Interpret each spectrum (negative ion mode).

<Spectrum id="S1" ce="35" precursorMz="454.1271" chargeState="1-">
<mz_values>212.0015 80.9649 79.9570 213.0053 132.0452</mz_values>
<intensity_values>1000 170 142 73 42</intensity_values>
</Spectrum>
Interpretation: Best ion formula, uncertain: C19H24N3O8S-. Estimated probability 0.52. RT 311 s.
Assigned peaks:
  80.9649: HO3S-
  132.0452: C8H6NO-
  212.0015: C8H6NO4S-

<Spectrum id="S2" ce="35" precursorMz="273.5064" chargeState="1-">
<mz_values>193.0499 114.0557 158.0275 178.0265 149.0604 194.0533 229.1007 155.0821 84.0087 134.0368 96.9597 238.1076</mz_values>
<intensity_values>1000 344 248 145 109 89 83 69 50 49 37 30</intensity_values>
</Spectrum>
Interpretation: Formula: undetermined. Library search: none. RT 338 s.

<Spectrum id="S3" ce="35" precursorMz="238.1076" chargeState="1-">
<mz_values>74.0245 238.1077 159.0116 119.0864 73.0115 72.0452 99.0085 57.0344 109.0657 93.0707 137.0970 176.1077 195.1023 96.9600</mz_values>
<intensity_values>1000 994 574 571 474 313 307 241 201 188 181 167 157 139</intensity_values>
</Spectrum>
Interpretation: Tentatively the lipid FA 10:3;O amide of glycine (C12H17NO4, [M-H]-). Estimated probability 0.52. RT 340 s.
Assigned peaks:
  57.0344: C3H5O-
  72.0452: C3H6NO-
  74.0245: C2H4NO2-
  93.0707: C7H9-
  99.0085: C4H3O3-
  109.0657: C7H9O-
  119.0864: C9H11-
  137.0970: C9H13O-
  176.1077: C11H14NO- (loss of CH2O3)
  195.1023: C11H15O3- (loss of HNCO)
  238.1077: precursor

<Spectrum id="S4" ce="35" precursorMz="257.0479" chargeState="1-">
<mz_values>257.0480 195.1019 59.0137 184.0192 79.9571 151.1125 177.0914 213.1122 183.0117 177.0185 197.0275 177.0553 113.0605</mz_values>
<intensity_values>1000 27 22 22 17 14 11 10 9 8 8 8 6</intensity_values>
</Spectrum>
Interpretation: The ion is C11H13O5S-. Estimated probability 1.00. RT 349 s.
Assigned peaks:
  59.0137: C2H3O2-
  113.0605: C6H9O2-
  177.0185: C9H5O4- (loss of C2H8OS)
  177.0553: C10H9O3- (loss of CH4O2S)
  177.0914: C11H13O2- (loss of SO3)
  183.0117: C8H7O3S- (loss of C3H6O2)
  184.0192: C8H8O3S-•
  197.0275: C9H9O3S- (loss of C2H4O2)
  257.0480: precursor

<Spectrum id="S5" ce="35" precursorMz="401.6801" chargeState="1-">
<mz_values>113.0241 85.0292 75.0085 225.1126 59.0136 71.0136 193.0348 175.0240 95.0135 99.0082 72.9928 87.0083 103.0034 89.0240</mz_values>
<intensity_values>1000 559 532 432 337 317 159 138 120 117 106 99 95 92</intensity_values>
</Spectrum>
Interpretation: By mass alone: 113.0241 C5H5O3-, 103.0034 C3H3O4-, 99.0082 C4H3O3-, 95.0135 C5H3O2-, 89.0240 C3H5O3-, 87.0083 C3H3O3-, 85.0292 C4H5O2-, 75.0085 C2H3O3-, 72.9928 C2HO3-, 71.0136 C3H3O2-, 59.0136 C2H3O2-. Formula: undetermined. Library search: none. RT 356 s.

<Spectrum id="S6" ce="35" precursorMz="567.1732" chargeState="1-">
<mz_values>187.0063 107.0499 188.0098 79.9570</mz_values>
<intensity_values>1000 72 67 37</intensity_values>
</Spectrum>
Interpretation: By mass alone: 107.0499 C7H7O-. Candidate ion formulas, none certain: C33H28FN2O4S- (score 0.48, explains 100%). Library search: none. RT 387 s.

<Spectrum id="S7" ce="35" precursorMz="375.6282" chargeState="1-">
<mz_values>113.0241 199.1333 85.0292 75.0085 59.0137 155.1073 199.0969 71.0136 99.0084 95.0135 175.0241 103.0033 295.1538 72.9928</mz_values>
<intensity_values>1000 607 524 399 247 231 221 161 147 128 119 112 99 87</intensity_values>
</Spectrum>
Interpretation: By mass alone: 155.1073 C9H15O2-, 113.0241 C5H5O3-, 103.0033 C3H3O4-, 99.0084 C4H3O3-, 95.0135 C5H3O2-, 85.0292 C4H5O2-, 75.0085 C2H3O3-, 72.9928 C2HO3-, 71.0136 C3H3O2-, 59.0137 C2H3O2-. Formula: undetermined. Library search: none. RT 397 s.

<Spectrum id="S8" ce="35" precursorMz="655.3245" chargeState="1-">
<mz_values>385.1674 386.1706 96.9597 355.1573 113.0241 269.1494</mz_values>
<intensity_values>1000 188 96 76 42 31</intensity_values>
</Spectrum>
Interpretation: Candidate ion formulas, none certain: C32H51N2O10S- (score 0.09, explains 96%). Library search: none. RT 409 s.

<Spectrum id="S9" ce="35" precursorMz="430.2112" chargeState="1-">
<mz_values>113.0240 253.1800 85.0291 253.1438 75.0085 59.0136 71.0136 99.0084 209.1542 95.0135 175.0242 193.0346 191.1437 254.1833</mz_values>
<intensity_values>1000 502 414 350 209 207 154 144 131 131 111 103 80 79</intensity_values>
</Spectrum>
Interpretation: By mass alone: 113.0240 C5H5O3-, 99.0084 C4H3O3-, 95.0135 C5H3O2-, 85.0291 C4H5O2-, 75.0085 C2H3O3-, 71.0136 C3H3O2-, 59.0136 C2H3O2-. Candidate ion formulas, none certain: C17H38NO7P2- (score 0.43, explains 93%). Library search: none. RT 435 s.

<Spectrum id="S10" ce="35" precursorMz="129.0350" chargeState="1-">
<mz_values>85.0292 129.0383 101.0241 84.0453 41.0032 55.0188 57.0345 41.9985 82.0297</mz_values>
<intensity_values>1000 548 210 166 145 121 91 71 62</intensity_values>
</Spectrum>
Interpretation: Formula: undetermined. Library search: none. RT 498 s.

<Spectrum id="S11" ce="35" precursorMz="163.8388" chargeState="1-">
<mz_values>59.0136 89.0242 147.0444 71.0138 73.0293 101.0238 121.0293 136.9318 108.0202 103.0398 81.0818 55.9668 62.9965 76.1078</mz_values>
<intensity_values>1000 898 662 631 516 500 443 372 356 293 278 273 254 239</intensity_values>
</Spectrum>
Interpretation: Formula: undetermined. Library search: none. The spectrum may be mixed. RT 512 s.

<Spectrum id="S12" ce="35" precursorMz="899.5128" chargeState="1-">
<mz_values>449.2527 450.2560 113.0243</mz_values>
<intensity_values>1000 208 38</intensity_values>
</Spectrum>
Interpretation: Best ion formula, uncertain: C50H75O14-. Estimated probability 0.57. RT 516 s.
Assigned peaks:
  449.2527: C25H37O7-

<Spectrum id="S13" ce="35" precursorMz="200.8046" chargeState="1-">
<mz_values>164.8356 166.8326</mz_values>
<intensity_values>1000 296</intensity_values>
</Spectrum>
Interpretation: Likely inorganic or metal-containing ion. Estimated probability 0.80. The spectrum may be mixed. RT 546 s.

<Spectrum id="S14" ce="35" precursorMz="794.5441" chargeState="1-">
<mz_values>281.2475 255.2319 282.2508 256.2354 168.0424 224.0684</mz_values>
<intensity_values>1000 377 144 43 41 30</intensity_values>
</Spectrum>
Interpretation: Best ion formula, uncertain: C42H82ClNO8P-. Estimated probability 0.63. RT 552 s.
Assigned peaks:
  255.2319: C16H31O2-
  281.2475: C18H33O2-

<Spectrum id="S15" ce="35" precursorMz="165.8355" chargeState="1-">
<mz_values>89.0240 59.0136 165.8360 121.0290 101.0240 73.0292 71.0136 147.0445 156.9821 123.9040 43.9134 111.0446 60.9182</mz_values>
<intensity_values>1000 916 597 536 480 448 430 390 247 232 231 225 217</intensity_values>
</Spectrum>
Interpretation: Formula: undetermined. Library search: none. The spectrum may be mixed. RT 558 s.

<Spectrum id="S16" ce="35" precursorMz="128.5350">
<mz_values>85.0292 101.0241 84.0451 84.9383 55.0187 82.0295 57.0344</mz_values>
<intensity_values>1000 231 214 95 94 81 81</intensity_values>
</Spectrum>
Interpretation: Formula: undetermined. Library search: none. RT 591 s.

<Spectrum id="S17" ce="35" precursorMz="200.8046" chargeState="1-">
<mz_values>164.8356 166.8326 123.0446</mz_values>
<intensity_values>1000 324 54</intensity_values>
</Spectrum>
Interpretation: Likely inorganic or metal-containing ion. Estimated probability 0.80. RT 614 s.

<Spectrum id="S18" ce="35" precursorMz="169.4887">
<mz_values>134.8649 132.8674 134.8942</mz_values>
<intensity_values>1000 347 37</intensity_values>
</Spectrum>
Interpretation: Likely inorganic or metal-containing ion. Estimated probability 0.80. RT 618 s.

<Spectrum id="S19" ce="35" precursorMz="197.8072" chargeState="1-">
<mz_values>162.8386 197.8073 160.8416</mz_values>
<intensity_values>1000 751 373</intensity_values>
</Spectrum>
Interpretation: Likely inorganic or metal-containing ion. This scan alone may not settle the call. Estimated probability 0.78. RT 694 s.

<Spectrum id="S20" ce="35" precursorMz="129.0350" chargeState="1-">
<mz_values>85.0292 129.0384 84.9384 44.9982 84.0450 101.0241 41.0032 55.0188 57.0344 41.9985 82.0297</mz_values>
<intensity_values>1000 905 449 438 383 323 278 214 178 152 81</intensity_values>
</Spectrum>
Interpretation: Formula: undetermined. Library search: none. RT 783 s.

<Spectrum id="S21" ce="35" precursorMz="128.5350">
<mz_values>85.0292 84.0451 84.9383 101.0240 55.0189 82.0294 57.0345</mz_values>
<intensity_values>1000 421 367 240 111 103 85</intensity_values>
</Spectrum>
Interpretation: Formula: undetermined. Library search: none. RT 787 s.

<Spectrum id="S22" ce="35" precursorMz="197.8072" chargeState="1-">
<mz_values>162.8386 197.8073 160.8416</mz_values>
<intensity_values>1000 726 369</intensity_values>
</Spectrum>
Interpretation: Likely inorganic or metal-containing ion. This scan alone may not settle the call. Estimated probability 0.78. RT 807 s.

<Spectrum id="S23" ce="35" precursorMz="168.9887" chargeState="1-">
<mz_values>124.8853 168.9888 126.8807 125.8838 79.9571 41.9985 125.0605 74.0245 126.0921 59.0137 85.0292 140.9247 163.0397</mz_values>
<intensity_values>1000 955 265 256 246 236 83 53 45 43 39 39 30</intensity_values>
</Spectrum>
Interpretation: Formula: undetermined. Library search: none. RT 845 s.

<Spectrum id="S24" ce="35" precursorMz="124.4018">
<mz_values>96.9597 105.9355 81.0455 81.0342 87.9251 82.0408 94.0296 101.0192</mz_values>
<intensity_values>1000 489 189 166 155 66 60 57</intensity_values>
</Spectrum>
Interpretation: Formula: undetermined. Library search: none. RT 846 s.

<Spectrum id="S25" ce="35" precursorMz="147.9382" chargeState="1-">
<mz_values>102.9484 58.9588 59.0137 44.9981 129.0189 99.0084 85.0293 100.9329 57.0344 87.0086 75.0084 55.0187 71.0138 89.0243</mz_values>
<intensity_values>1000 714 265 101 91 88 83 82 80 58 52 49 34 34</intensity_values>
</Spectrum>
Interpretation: Probably not a sample metabolite as such: iron adduct ion, FeC3H5OCl-. Estimated probability 0.89. RT 848 s.

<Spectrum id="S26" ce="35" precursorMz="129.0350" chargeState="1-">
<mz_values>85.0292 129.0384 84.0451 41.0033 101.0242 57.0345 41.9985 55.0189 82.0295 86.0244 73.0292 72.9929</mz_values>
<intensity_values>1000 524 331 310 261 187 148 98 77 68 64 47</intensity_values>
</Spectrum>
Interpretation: Formula: undetermined. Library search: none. RT 950 s.

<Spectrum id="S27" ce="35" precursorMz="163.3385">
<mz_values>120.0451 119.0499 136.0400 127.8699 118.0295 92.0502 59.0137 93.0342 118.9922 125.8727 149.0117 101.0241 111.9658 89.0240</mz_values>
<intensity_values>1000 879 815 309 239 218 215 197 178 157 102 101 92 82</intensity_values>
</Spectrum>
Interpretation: Formula: undetermined. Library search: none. RT 953 s.

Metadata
Acquired on: Thermo Orbitrap Exploris 480
Study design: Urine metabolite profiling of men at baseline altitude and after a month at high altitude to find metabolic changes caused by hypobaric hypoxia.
Run type: pooled QC
This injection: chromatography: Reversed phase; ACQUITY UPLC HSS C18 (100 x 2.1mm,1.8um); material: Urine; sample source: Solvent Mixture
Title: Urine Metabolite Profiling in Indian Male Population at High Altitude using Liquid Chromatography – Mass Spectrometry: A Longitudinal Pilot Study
